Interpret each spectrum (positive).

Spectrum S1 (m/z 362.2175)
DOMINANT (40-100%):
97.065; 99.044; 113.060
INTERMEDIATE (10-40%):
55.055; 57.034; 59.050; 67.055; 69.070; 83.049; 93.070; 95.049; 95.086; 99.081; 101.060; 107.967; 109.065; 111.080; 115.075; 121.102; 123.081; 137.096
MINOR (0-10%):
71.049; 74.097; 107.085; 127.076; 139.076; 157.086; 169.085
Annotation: Likely formula C17H28O7 ([M+NH4]+, ion C17H32NO7+). Estimated probability 0.86. Observed at 224 s.
Assigned peaks: m/z 55.055 C4H7+ | m/z 57.034 C3H5O+ | m/z 59.050 C3H7O+ | m/z 67.055 C5H7+ | m/z 69.070 C5H9+ | m/z 71.049 C4H7O+ | m/z 83.049 C5H7O+ | m/z 93.070 C7H9+ | m/z 95.049 C6H7O+ | m/z 95.086 C7H11+ | m/z 97.065 C6H9O+ | m/z 99.044 C5H7O2+ | m/z 99.081 C6H11O+ | m/z 101.060 C5H9O2+ | m/z 107.085 C8H11+ | m/z 109.065 C7H9O+ | m/z 111.080 C7H11O+ | m/z 113.060 C6H9O2+ | m/z 115.075 C6H11O2+ | m/z 121.102 C9H13+ | m/z 127.076 C7H11O2+ | m/z 137.096 C9H13O+ | m/z 139.076 C8H11O2+ | m/z 157.086 C8H13O3+ | m/z 169.085 C9H13O3+

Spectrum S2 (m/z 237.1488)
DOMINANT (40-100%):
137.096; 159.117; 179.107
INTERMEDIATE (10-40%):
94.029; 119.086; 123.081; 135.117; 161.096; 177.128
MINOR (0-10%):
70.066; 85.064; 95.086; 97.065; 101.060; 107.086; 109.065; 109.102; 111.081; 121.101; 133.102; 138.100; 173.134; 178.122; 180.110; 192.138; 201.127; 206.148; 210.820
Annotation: Likely formula C14H20O3 ([M+H]+, ion C14H21O3+). Estimated probability 0.79. Observed at 225 s.
Structure candidates for C14H20O3 [M+H]+, most likely first: CC(=O)C=C(C)C12OOC(C=C1C)CC2(C)C: 0.47 | CC(=O)C=C(C)C12OC1(C)C1OC1CC2(C)C: 0.12 | 4-[5-(4-oxopentan-2-yl)furan-2-yl]pentan-2-one, CC(=O)CC(C)c1ccc(C(C)CC(C)=O)o1: 0.10 | not listed: 0.31
Assigned peaks: m/z 95.086 C7H11+ | m/z 107.086 C8H11+ | m/z 109.065 C7H9O+ | m/z 109.102 C8H13+ | m/z 111.081 C7H11O+ | m/z 119.086 C9H11+ | m/z 121.101 C9H13+ | m/z 135.117 C10H15+ | m/z 137.096 C9H13O+ | m/z 159.117 C12H15+ loss of C2H6O3 | m/z 161.096 C11H13O+ loss of C3H8O2 | m/z 177.128 C12H17O+ loss of C2H4O2 | m/z 179.107 C11H15O2+ loss of C3H6O

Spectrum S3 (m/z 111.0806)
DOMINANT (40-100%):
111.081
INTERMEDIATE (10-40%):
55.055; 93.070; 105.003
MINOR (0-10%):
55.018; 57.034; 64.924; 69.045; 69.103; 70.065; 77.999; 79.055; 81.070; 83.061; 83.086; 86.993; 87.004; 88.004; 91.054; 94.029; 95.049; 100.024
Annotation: Precursor loses H2O to 93.070, CO to 83.086, CH2O to 81.070, CH4O to 79.055. Fragments with one fitting formula: 95.049 C6H7O+, 93.070 C7H9+, 83.086 C6H11+, 83.061 C4H7N2+, 81.070 C6H9+, 79.055 C6H7+, 70.065 C4H8N+, 69.045 C3H5N2+, 57.034 C3H5O+, 55.055 C4H7+, 55.018 C3H3O+. Observed at 229 s.

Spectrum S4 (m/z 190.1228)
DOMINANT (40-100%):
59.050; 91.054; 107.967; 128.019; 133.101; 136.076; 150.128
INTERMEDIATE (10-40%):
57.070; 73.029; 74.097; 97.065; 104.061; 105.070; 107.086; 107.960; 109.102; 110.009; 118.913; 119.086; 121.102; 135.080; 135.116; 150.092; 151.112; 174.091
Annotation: Tentative composition C12H16NO+. Estimated probability 0.85. Observed at 230 s.
Assigned peaks: m/z 57.070 C4H9+ | m/z 59.050 C3H7O+ | m/z 74.097 C4H12N+ | m/z 91.054 C7H7+ loss of C5H9NO | m/z 97.065 C6H9O+ loss of C6H7N | m/z 105.070 C8H9+ loss of C4H7NO | m/z 107.086 C8H11+ loss of C4H5NO | m/z 109.102 C8H13+ loss of C4H3NO | m/z 119.086 C9H11+ loss of C3H5NO | m/z 121.102 C9H13+ loss of C3H3NO | m/z 133.101 C10H13+ loss of C2H3NO | m/z 135.080 C9H11O+ loss of C3H5N | m/z 136.076 C8H10NO+ loss of C4H6 | m/z 150.092 C9H12NO+ loss of C3H4 | m/z 151.112 C10H15O+ loss of C2HN | m/z 174.091 C11H12NO+ loss of CH4

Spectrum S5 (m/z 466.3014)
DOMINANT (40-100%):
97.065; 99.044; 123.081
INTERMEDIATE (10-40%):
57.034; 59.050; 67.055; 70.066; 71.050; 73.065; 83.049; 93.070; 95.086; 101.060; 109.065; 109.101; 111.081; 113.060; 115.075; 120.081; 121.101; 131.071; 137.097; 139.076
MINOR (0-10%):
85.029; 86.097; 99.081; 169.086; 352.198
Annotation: Likely formula C22H40O9 ([M+NH4]+, ion C22H44NO9+). Estimated probability 0.90. Observed at 230 s.
Assigned peaks: m/z 57.034 C3H5O+ | m/z 59.050 C3H7O+ | m/z 67.055 C5H7+ | m/z 71.050 C4H7O+ | m/z 73.065 C4H9O+ | m/z 83.049 C5H7O+ | m/z 85.029 C4H5O2+ | m/z 93.070 C7H9+ | m/z 95.086 C7H11+ | m/z 97.065 C6H9O+ | m/z 99.044 C5H7O2+ | m/z 99.081 C6H11O+ | m/z 101.060 C5H9O2+ | m/z 109.065 C7H9O+ | m/z 109.101 C8H13+ | m/z 111.081 C7H11O+ | m/z 113.060 C6H9O2+ | m/z 115.075 C6H11O2+ | m/z 121.101 C9H13+ | m/z 131.071 C6H11O3+ | m/z 137.097 C9H13O+ | m/z 139.076 C8H11O2+ | m/z 169.086 C9H13O3+ | m/z 352.198 C15H30NO8+

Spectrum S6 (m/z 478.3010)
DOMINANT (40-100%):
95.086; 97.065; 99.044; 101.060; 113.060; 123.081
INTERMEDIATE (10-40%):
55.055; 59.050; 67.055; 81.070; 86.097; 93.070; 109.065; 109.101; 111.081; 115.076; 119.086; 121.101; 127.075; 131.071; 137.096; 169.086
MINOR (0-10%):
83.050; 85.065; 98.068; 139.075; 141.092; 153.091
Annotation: Likely formula C23H40O9 ([M+NH4]+, ion C23H44NO9+). Estimated probability 0.83. Observed at 230 s.
Assigned peaks: m/z 55.055 C4H7+ | m/z 59.050 C3H7O+ | m/z 67.055 C5H7+ | m/z 81.070 C6H9+ | m/z 83.050 C5H7O+ | m/z 85.065 C5H9O+ | m/z 93.070 C7H9+ | m/z 95.086 C7H11+ | m/z 97.065 C6H9O+ | m/z 99.044 C5H7O2+ | m/z 101.060 C5H9O2+ | m/z 109.065 C7H9O+ | m/z 109.101 C8H13+ | m/z 111.081 C7H11O+ | m/z 113.060 C6H9O2+ | m/z 115.076 C6H11O2+ | m/z 119.086 C9H11+ | m/z 121.101 C9H13+ | m/z 127.075 C7H11O2+ | m/z 131.071 C6H11O3+ | m/z 137.096 C9H13O+ | m/z 139.075 C8H11O2+ | m/z 141.092 C8H13O2+ | m/z 153.091 C9H13O2+ | m/z 169.086 C9H13O3+

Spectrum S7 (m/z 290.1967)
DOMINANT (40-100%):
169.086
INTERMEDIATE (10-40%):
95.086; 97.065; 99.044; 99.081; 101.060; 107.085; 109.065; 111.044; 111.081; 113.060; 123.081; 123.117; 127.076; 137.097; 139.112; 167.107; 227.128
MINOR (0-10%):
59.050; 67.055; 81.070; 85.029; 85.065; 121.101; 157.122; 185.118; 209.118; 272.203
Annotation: Likely formula C14H24O5 ([M+NH4]+, ion C14H28NO5+). Estimated probability 0.89. Observed at 224 s.
Assigned peaks: m/z 59.050 C3H7O+ | m/z 67.055 C5H7+ | m/z 81.070 C6H9+ | m/z 85.029 C4H5O2+ | m/z 85.065 C5H9O+ | m/z 95.086 C7H11+ | m/z 97.065 C6H9O+ | m/z 99.044 C5H7O2+ | m/z 99.081 C6H11O+ | m/z 101.060 C5H9O2+ | m/z 107.085 C8H11+ | m/z 109.065 C7H9O+ | m/z 111.044 C6H7O2+ | m/z 111.081 C7H11O+ | m/z 113.060 C6H9O2+ | m/z 121.101 C9H13+ | m/z 123.117 C9H15+ | m/z 127.076 C7H11O2+ | m/z 137.097 C9H13O+ | m/z 139.112 C9H15O+ | m/z 185.118 C10H17O3+ | m/z 209.118 C12H17O3+ loss of C2H11NO2 | m/z 227.128 C12H19O4+ loss of C2H9NO

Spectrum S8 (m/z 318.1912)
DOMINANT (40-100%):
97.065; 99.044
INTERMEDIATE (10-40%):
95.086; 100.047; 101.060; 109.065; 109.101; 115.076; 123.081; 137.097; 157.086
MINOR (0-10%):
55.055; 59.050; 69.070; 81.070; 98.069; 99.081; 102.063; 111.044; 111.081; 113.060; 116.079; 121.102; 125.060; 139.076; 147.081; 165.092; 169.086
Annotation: Likely formula C15H24O6 ([M+NH4]+, ion C15H28NO6+). Estimated probability 0.88. Observed at 225 s.
Structure candidates for C15H24O6 [M+NH4]+, most likely first: CC=COC1C(C2COC(C)(C)O2)OC2OC(C)(C)OC21: 0.11 | not listed: 0.89
Assigned peaks: m/z 55.055 C4H7+ | m/z 59.050 C3H7O+ | m/z 69.070 C5H9+ | m/z 81.070 C6H9+ | m/z 95.086 C7H11+ | m/z 97.065 C6H9O+ | m/z 99.044 C5H7O2+ | m/z 99.081 C6H11O+ | m/z 101.060 C5H9O2+ | m/z 109.065 C7H9O+ | m/z 109.101 C8H13+ | m/z 111.044 C6H7O2+ | m/z 111.081 C7H11O+ | m/z 113.060 C6H9O2+ | m/z 115.076 C6H11O2+ | m/z 121.102 C9H13+ | m/z 137.097 C9H13O+ | m/z 139.076 C8H11O2+ | m/z 147.081 C10H11O+ | m/z 157.086 C8H13O3+ | m/z 165.092 C10H13O2+ | m/z 169.086 C9H13O3+

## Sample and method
Organism: Homo sapiens
Acquired on: Q Exactive
Study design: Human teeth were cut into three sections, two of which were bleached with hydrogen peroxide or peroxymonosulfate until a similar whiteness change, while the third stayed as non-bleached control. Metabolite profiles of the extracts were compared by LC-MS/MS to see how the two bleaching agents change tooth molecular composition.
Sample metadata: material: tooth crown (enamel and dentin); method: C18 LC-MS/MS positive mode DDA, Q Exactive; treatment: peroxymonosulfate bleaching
Data set: phase 3 300 human teeth samples
Keywords: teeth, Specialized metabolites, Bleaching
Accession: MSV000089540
